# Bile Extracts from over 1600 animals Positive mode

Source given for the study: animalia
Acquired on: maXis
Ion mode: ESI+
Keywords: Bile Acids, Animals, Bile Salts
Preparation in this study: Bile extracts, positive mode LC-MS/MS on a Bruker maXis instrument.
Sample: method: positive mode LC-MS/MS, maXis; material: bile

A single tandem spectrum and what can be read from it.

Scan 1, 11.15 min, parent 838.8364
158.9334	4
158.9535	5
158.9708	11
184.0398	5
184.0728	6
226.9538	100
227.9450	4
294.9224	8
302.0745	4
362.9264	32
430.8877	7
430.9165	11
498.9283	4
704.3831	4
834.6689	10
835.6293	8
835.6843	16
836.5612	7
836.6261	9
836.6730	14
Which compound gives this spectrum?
Probably not a sample metabolite as such: salt cluster ion, C9H8O17F12P2Na7+. A better scan would help confirm this.
